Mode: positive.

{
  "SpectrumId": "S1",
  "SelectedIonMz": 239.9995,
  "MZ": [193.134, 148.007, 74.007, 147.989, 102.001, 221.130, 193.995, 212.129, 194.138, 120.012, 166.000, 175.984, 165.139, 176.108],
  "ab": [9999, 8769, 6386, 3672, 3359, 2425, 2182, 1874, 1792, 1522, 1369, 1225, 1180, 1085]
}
Ion formula probably C6H10NO5S2+. Elutes at 593 s. Collision energy 35.
Assigned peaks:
193.995 = C5H8NO3S2+ (CH2O2 lost)
175.984 = C5H6NO2S2+ (CH2O2 + H2O lost)
166.000 = C4H8NO2S2+ (C2H2O3 lost)
148.007 = C4H6NO3S+ (C2H4O2S lost)
147.989 = C4H6NOS2+ (C2H4O4 lost)
120.012 = C3H6NO2S+ (C3H4O3S lost)
102.001 = C3H4NOS+ (C3H6O4S lost)
74.007 = C2H4NS+ (C4H6O5S lost)

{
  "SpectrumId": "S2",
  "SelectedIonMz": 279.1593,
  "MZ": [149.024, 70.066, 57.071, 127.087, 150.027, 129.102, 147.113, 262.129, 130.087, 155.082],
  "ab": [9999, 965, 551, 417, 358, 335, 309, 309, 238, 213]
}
Likely formula C16H22O4 ([M+H]+, ion C16H23O4+). Likely class: Benzene and substituted derivatives. Elutes at 590 s. Collision energy 35.
Assigned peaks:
149.024 = C8H5O3+ (C8H18O lost)
57.071 = C4H9+
Structure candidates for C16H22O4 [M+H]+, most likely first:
0.30 Dibutyl phthalate, CCCCOC(=O)c1ccccc1C(=O)OCCCC
0.12 Diisobutyl phthalate, CC(C)COC(=O)c1ccccc1C(=O)OCC(C)C
0.04 MEHP, CCCCC(CC)COC(=O)c1ccccc1C(=O)O
0.04 Octyl hydrogen phthalate, CCCCCCCCOC(=O)c1ccccc1C(=O)O
0.50 not listed

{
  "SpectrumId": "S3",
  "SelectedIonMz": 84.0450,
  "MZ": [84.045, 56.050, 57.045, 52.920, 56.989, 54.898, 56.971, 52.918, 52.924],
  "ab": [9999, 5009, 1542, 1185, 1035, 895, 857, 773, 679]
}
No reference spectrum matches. No confident formula. Losses from the precursor: CO to 56.050. Elutes at 591 s. Collision energy 35.

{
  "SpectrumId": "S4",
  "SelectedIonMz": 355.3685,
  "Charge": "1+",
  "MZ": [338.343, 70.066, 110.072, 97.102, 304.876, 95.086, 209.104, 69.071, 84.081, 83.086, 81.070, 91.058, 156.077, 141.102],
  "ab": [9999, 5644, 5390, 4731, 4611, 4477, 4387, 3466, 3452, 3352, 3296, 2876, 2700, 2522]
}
Likely formula C22H43NO ([M+NH4]+, ion C22H47N2O+). Elutes at 594 s. Collision energy 35.
Assigned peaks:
338.343 = C22H44NO+ (NH3 lost)
97.102 = C7H13+
95.086 = C7H11+
84.081 = C5H10N+
83.086 = C6H11+
81.070 = C6H9+
70.066 = C4H8N+
69.071 = C5H9+

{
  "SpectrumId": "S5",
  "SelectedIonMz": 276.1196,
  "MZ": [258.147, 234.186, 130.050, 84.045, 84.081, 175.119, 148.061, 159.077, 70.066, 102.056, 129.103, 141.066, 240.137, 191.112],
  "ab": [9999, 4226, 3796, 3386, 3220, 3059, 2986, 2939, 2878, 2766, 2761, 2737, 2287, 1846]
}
Likely formula C10H17N3O6 ([M+H]+, ion C10H18N3O6+). This scan alone may not settle the call. Elutes at 594 s. Collision energy 35.
Assigned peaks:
159.077 = C6H11N2O3+ (C4H7NO3 lost)
148.061 = C5H10NO4+ (C5H8N2O2 lost)
141.066 = C6H9N2O2+ (C4H9NO4 lost)
130.050 = C5H8NO3+ (C5H10N2O3 lost)
129.103 = C6H13N2O+ (C4H5NO5 lost)
102.056 = C4H8NO2+ (C6H10N2O4 lost)
84.081 = C5H10N+ (C5H8N2O6 lost)
84.045 = C4H6NO+ (C6H12N2O5 lost)
70.066 = C4H8N+

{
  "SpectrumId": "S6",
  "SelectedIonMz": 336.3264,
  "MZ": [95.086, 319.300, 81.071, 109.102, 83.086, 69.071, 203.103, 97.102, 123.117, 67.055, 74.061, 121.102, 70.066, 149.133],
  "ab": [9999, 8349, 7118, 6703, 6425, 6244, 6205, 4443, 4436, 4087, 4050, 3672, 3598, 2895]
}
Ion formula probably C22H42NO+. Elutes at 590 s. Collision energy 35.
Assigned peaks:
319.300 = C22H39O+ (NH3 lost)
149.133 = C11H17+ (C11H25NO lost)
123.117 = C9H15+
121.102 = C9H13+
109.102 = C8H13+
97.102 = C7H13+
95.086 = C7H11+
83.086 = C6H11+
81.071 = C6H9+
74.061 = C3H8NO+
70.066 = C4H8N+
69.071 = C5H9+
67.055 = C5H7+

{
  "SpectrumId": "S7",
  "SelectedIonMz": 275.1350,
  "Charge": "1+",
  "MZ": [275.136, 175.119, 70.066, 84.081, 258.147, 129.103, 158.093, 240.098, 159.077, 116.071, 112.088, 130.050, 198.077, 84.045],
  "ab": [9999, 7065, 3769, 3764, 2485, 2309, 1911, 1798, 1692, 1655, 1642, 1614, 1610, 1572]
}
Likely 5-carbamimidamido-2-(3-carboxypropanoylamino)pentanoic acid, NC(N)=NCCCC(NC(=O)CCC(=O)O)C(=O)O or a close isomer (C10H18N4O5, [M+H]+). Likely class: Carboxylic acids and derivatives. Elutes at 596 s. Collision energy 35.
Assigned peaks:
275.136 = C10H19N4O5+ (precursor)
240.098 = C10H14N3O4+ (H2O + NH3 lost)
198.077 = C9H12NO4+ (CH7N3O lost)
175.119 = C6H15N4O2+ (C4H4O3 lost)
159.077 = C6H11N2O3+ (C4H8N2O2 lost)
158.093 = C6H12N3O2+ (C4H7NO3 lost)
130.050 = C5H8NO3+ (C5H11N3O2 lost)
129.103 = C6H13N2O+ (C4H6N2O4 lost)
116.071 = C5H10NO2+ (C5H9N3O3 lost)
112.088 = C5H10N3+ (C5H9NO5 lost)
84.081 = C5H10N+ (C5H9N3O5 lost)
84.045 = C4H6NO+ (C6H13N3O4 lost)
70.066 = C4H8N+
Structure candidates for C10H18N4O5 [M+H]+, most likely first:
0.10 5-carbamimidamido-2-(3-carboxypropanoylamino)pentanoic acid, NC(N)=NCCCC(NC(=O)CCC(=O)O)C(=O)O
0.90 not listed

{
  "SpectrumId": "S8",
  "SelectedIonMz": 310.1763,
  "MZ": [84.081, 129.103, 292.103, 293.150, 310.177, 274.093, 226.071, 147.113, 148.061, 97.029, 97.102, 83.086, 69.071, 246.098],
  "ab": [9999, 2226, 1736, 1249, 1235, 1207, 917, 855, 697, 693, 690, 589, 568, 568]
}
Tentatively H-Lys-Tyr-OH, NCCCCC(N)C(=O)NC(Cc1ccc(O)cc1)C(=O)O or a related isomer (C15H23N3O4, [M+H]+). Likely class: Carboxylic acids and derivatives. The spectrum may be mixed. Elutes at 593 s. Collision energy 35.
Assigned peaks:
310.177 = C15H24N3O4+ (precursor)
148.061 = C5H10NO4+ (C10H14N2 lost)
147.113 = C6H15N2O2+ (C9H9NO2 lost)
129.103 = C6H13N2O+ (C9H11NO3 lost)
97.102 = C7H13+
97.029 = C5H5O2+
84.081 = C5H10N+
83.086 = C6H11+
69.071 = C5H9+
Structure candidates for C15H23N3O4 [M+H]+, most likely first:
0.65 H-Lys-Tyr-OH, NCCCCC(N)C(=O)NC(Cc1ccc(O)cc1)C(=O)O
0.04 tyrosyllysine, NCCCCC(NC(=O)C(N)Cc1ccc(O)cc1)C(=O)O
0.31 not listed

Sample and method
Sample origin: Bacteroides thetaiotaomicron
Acquired on: Thermo Q-Exactive HF
Treatment: 13C-labelled inulin tracer
Material: microbial cells
Strain: ATCC 29148
Method: HILIC-HRMS
Time: 24 h
Project: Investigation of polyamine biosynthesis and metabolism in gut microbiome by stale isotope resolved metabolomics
